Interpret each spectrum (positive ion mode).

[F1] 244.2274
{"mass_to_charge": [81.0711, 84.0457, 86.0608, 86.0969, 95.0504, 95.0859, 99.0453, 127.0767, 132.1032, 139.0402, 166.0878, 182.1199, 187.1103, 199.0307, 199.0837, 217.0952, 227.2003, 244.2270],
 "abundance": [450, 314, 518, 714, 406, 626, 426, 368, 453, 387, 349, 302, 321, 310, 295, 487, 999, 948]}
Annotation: Ion formula probably C14H30NO2+. RT 0.7 min.

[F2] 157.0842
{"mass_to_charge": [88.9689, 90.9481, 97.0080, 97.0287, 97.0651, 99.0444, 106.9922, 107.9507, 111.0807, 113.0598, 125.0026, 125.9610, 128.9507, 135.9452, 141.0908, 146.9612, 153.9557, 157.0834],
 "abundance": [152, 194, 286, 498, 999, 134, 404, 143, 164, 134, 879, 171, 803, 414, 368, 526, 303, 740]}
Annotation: Small ions: 141.0908 C8H13O2+, 113.0598 C6H9O2+, 99.0444 C5H7O2+, 97.0287 C5H5O2+. RT 0.7 min.

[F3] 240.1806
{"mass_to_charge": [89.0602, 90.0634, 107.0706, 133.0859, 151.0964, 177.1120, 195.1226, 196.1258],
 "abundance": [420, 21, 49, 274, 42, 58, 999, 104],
 "ion": ["C4H9O2+", "", "C4H11O3+ (piece *OCCOCCO)", "", "C6H15O4+ (piece *OCCOCCOCCO)", "C8H17O4+", "C8H19O5+", ""]}
Annotation: [M+NH4]+ of C10H22O5, probably 3,6,9,12-Tetraoxatetradecan-1-ol, CCOCCOCCOCCOCCO. Class: Organooxygen compounds. (p = 0.73). RT 0.6 min.
Structure candidates for C10H22O5 [M+NH4]+, most likely first: 3,6,9,12-Tetraoxatetradecan-1-ol, CCOCCOCCOCCOCCO 73% | something else 27%

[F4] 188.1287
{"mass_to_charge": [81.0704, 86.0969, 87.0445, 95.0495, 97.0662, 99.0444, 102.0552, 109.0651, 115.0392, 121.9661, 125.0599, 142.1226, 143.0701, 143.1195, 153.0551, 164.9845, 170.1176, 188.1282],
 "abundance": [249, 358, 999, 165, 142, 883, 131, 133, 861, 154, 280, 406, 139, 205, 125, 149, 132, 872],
 "ion": ["C6H9+", "C5H12N+", "C4H7O2+", "C6H7O+", "", "C5H7O2+", "C4H8NO2+", "C7H9O+", "C5H7O3+", "", "C7H9O2+", "C8H16NO+", "C7H11O3+", "", "", "", "C9H16NO2+", "precursor"]}
Annotation: C9H18NO3+; most likely C9H17NO3 as [M+H]+. No structure assigned. (p = 0.81). RT 0.6 min.

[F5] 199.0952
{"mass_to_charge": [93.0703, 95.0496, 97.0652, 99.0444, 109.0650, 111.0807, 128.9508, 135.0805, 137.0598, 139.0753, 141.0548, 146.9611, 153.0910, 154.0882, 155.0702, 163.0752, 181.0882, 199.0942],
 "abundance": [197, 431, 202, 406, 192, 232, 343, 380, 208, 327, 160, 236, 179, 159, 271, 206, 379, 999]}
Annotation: Mass differences fit 2 H2O to 163.0752, CH2O2 to 153.0910, C2H4O2 to 139.0753, CH2O2 + H2O to 135.0805. Small ions: 155.0702 C8H11O3+, 141.0548 C7H9O3+, 137.0598 C8H9O2+, 135.0805 C9H11O+, 111.0807 C7H11O+, 109.0650 C7H9O+, 99.0444 C5H7O2+, 97.0652 C6H9O+, 95.0496 C6H7O+, 93.0703 C7H9+. RT 0.6 min.

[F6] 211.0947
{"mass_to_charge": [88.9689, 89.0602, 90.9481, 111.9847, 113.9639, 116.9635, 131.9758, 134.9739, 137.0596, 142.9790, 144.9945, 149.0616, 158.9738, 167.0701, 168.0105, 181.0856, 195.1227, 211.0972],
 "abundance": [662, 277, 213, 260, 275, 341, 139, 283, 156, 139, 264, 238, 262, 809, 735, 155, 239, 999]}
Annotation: Mass differences fit CH2O to 181.0856. Small ions: 89.0602 C4H9O2+. Possible markers: 89.0602 (polyethylene glycol unit). RT 0.6 min.

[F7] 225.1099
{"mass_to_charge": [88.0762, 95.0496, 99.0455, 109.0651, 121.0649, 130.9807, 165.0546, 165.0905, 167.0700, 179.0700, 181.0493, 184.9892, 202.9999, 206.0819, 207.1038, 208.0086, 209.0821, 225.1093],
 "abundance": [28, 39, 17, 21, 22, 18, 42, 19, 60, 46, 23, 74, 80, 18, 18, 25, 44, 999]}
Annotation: Ion formula probably C10H18NaO4+. This scan alone may not settle the call. RT 0.7 min.

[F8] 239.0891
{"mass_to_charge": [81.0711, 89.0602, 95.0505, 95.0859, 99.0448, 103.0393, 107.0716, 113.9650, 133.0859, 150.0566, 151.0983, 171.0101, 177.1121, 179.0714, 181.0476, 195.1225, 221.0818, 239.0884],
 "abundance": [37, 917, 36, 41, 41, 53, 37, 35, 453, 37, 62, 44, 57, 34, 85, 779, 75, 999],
 "ion": ["", "C4H9O2+", "", "C7H11+", "C5H7O2+", "C4H7O3+", "", "", "C6H13O3+", "", "", "", "", "", "C7H10NaO4+", "", "", "precursor"]}
Annotation: C10H16NaO5+; most likely C10H16O5 as [M+Na]+. No structure assigned. This scan alone may not settle the call. (p = 0.81). RT 0.7 min.

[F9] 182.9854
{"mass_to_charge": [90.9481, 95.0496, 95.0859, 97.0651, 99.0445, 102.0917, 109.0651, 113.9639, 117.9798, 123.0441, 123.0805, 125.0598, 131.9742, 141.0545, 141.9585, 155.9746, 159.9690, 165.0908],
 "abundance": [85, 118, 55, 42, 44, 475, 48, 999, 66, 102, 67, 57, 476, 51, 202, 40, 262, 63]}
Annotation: Likely iron adduct ion: FeC5H7N2O2+. (p = 0.70). RT 0.6 min.

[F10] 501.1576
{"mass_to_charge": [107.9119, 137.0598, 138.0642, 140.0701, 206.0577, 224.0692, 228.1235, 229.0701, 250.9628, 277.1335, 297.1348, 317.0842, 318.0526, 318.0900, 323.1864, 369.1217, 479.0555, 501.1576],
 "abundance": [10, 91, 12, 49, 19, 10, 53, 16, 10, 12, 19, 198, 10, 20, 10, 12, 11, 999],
 "ion": ["", "C8H9O2+", "", "", "", "", "", "C10H13O6+", "", "", "", "C11H18NaO9+", "", "", "", "", "", "precursor"]}
Annotation: C20H30NaO13+; most likely C20H30O13 as [M+Na]+. No structure assigned. (p = 0.81). RT 0.6 min.

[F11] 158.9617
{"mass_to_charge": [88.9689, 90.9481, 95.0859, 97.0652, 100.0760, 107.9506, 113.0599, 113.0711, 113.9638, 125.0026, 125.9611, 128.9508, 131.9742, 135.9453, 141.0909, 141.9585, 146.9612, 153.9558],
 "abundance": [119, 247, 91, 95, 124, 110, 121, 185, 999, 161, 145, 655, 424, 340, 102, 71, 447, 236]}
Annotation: Likely inorganic or metal-containing ion. (p = 0.80). RT 0.6 min.

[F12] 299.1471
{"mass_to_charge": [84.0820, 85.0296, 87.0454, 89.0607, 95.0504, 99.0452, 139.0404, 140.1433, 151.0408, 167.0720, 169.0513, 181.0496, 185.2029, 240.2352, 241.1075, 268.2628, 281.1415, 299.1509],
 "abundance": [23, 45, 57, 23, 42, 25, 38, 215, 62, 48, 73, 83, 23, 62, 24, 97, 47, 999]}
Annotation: Small ions: 140.1433 C9H18N+. RT 0.7 min.

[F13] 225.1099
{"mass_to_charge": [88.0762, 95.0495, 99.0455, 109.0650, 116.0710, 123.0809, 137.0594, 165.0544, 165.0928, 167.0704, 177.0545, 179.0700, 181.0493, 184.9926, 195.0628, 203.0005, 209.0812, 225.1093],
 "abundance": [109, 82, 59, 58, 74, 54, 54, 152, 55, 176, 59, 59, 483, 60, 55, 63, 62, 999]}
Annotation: Ion formula probably C10H18NaO4+. RT 0.7 min.

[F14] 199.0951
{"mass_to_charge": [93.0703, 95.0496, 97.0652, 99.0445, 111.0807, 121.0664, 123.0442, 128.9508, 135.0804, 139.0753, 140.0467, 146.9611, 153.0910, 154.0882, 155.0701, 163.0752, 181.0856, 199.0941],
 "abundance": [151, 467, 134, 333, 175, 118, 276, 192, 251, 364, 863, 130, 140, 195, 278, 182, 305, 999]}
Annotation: Mass differences fit H2O to 181.0856, 2 H2O to 163.0752, C2H4O2 to 139.0753, CH2O2 + H2O to 135.0804. Small ions: 155.0701 C8H11O3+, 153.0910 C9H13O2+, 135.0804 C9H11O+, 123.0442 C7H7O2+, 111.0807 C7H11O+, 99.0445 C5H7O2+, 97.0652 C6H9O+, 95.0496 C6H7O+, 93.0703 C7H9+. RT 0.7 min.

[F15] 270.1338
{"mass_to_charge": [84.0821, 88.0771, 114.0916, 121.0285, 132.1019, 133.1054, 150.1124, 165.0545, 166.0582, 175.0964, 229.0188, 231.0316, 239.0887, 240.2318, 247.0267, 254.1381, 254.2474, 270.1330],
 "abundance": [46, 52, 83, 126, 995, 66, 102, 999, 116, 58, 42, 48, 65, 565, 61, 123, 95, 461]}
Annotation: Small ions: 150.1124 C6H16NO3+, 132.1019 C6H14NO2+, 114.0916 C6H12NO+. RT 0.6 min.

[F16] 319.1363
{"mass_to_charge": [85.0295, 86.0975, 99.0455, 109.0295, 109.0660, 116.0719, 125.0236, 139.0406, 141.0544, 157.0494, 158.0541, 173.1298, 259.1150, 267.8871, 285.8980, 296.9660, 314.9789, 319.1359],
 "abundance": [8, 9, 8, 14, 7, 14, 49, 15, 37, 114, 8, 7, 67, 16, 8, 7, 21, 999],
 "ion": ["", "", "", "", "", "", "C6H5O3+", "", "C7H9O3+", "C7H9O4+", "", "", "C10H20NaO6+", "", "", "", "", "precursor"]}
Annotation: C12H24NaO8+; most likely C12H24O8 as [M+Na]+. No structure assigned. Another ion of the same compound would help confirm this. (p = 0.80). RT 0.6 min.

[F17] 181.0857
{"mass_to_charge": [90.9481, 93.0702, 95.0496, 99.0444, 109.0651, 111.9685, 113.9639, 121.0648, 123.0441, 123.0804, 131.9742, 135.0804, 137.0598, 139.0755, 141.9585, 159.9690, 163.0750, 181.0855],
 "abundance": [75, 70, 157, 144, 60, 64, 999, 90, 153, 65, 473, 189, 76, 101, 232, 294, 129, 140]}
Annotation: Ion formula probably C10H13O3+. Much of the strong signal is not assigned to this ion. RT 0.7 min.

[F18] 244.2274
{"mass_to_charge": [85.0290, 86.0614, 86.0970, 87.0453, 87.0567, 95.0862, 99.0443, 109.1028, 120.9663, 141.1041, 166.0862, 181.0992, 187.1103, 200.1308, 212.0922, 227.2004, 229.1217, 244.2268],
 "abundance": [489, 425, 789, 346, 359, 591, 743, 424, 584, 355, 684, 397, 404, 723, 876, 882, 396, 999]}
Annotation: Ion formula probably C14H30NO2+. RT 0.6 min.

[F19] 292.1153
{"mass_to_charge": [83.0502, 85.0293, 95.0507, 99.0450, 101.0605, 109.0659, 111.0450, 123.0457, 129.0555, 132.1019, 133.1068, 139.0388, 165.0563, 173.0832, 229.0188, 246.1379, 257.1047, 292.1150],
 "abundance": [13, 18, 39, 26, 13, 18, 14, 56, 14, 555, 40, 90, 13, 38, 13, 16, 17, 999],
 "ion": ["", "", "", "C5H7O2+", "", "", "", "", "", "C6H14NO2+", "", "C7H7O3+", "", "", "", "", "", "precursor"]}
Annotation: Ion formula probably C13H19NNaO5+. (p = 0.51). RT 0.6 min.

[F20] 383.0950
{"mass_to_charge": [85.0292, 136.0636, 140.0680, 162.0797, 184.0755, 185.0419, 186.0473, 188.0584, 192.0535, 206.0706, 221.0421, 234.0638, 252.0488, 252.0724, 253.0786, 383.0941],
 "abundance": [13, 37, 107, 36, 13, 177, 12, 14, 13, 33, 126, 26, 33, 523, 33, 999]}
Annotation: Ion formula probably C15H20NaO10+. RT 0.7 min.

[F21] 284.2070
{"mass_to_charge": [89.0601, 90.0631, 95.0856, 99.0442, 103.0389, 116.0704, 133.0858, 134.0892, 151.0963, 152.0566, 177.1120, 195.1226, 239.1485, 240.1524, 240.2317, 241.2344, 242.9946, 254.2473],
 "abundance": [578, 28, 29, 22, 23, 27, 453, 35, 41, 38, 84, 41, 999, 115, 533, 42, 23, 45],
 "ion": ["C4H9O2+", "", "", "", "", "", "C6H13O3+", "", "C6H15O4+", "", "", "C8H19O5+", "C10H23O6+", "", "", "", "", ""]}
Annotation: [M+NH4]+ of C12H26O6; best candidate, uncertain: 3,6,9,12,15-Pentaoxaheptadecan-1-ol, CCOCCOCCOCCOCCOCCO. Class: Organooxygen compounds. (p = 0.52). RT 0.7 min.
Structure candidates for C12H26O6 [M+NH4]+, most likely first: 3,6,9,12,15-Pentaoxaheptadecan-1-ol, CCOCCOCCOCCOCCOCCO 52% | something else 48%

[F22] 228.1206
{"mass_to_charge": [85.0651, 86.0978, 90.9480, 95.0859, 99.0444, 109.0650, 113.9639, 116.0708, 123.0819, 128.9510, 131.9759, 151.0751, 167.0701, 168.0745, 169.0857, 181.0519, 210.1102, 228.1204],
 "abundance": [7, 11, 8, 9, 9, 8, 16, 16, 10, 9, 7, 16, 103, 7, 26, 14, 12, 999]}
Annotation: Ion formula probably C9H19NNaO4+. Another ion of the same compound would help confirm this. RT 0.7 min.

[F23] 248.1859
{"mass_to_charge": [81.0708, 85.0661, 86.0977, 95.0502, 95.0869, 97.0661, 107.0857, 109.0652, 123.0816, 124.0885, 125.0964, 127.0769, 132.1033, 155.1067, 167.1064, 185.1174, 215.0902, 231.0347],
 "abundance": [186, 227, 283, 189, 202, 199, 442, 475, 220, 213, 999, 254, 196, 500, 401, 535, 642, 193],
 "ion": ["C6H9+", "", "", "C6H7O+", "", "", "C8H11+", "C7H9O+", "", "", "C8H13O+", "", "", "C9H15O2+", "C10H15O2+", "C10H17O3+", "", ""]}
Annotation: Ion formula probably C12H26NO4+. This scan alone may not settle the call. (p = 0.80). RT 0.7 min.
Structure candidates for C12H22O4 [M+NH4]+, most likely first: 9-O-ethyl 1-O-methyl nonanedioate, CCOC(=O)CCCCCCCC(=O)OC 13% | 10-ethoxy-10-oxodecanoic acid, CCOC(=O)CCCCCCCCC(=O)O 7% | something else 80%

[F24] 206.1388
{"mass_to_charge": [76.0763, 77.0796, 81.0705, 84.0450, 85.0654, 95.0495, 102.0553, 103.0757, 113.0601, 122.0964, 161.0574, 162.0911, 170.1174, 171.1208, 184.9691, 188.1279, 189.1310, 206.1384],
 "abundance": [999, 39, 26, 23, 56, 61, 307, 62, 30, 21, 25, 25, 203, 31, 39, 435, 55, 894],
 "ion": ["C3H10NO+", "", "", "", "C5H9O+", "C6H7O+", "C4H8NO2+ (piece *C(=O)NCCCO)", "C5H11O2+ (piece *C(O)C(C)(C)CO)", "", "", "", "", "C9H16NO2+", "", "", "C9H18NO3+", "", "precursor"]}
Annotation: [M+H]+ of C9H19NO4, probably Dexpanthenol, CC(C)(CO)C(O)C(=O)NCCCO. Class: Fatty Acyls. (p = 0.83). RT 0.7 min.
Structure candidates for C9H19NO4 [M+H]+, most likely first: Dexpanthenol, CC(C)(CO)C(O)C(=O)NCCCO 83% | something else 17%

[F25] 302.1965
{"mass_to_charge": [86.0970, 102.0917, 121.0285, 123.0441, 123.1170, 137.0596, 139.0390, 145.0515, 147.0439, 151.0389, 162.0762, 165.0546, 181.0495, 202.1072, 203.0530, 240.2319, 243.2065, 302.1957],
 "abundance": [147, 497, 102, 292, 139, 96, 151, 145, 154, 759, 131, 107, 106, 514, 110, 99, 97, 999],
 "ion": ["C5H12N+", "C5H12NO+", "C7H5O2+", "C7H7O2+", "C9H15+", "C8H9O2+", "C7H7O3+", "C9H7NO+•", "C9H7O2+", "C8H7O3+", "C6H12NO4+", "C9H9O3+", "", "C9H16NO4+", "", "", "", "precursor"]}
Annotation: Ion formula probably C15H28NO5+. (p = 0.56). RT 0.6 min.
Structure candidates for C15H27NO5 [M+H]+, most likely first: CC1(C)CC(O)CC(C)(C)N1CCOC(=O)CCC(=O)O 22% | CC1(C)CC(O)CC(C)(C)N1CCOC(=O)CCOC=O 8% | something else 70%

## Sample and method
Listed for the study as a whole: Homo sapiens, environmental samples
Acquired on: Orbitrap (Q-Exactive)
Study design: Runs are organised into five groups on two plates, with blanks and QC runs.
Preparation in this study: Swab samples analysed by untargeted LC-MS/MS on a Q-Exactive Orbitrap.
Material: swab
Repository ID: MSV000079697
